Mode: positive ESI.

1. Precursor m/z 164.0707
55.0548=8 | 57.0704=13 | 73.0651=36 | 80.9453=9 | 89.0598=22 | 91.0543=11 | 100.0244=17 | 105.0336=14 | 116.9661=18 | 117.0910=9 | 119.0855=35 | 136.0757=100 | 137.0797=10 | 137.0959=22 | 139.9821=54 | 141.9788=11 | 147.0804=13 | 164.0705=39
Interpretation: The ion is C9H10NO2+. RT 173 s.

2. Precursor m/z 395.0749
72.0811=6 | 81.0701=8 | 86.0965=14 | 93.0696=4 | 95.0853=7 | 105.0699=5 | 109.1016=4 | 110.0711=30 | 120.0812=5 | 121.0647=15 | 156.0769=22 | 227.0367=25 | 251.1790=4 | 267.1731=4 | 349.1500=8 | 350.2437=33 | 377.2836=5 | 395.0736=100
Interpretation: Small ions: 120.0812 C8H10N+, 109.1016 C8H13+, 105.0699 C8H9+, 95.0853 C7H11+, 93.0696 C7H9+, 86.0965 C5H12N+, 81.0701 C6H9+, 72.0811 C4H10N+. No formula scored well. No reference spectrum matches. RT 173 s.

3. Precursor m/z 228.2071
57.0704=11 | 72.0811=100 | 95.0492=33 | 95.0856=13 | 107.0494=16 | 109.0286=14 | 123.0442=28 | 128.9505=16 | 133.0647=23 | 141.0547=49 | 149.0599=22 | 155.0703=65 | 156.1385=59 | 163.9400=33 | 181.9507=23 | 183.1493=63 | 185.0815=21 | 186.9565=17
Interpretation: Best ion formula, uncertain: C12H26N3O+. This scan alone may not settle the call. Estimated probability 0.90. RT 174 s.
Assigned peaks: m/z 57.0704 C4H9+; m/z 72.0811 C4H10N+; m/z 95.0492 C6H7O+; m/z 95.0856 C7H11+; m/z 107.0494 C7H7O+; m/z 156.1385 C9H18NO+ (loss of C3H8N2); m/z 183.1493 C10H19N2O+ (loss of C2H7N)

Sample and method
Source: Rattus norvegicus
Acquired on: Q Exactive
Run details: material: feces
Study: ONR RatStudy
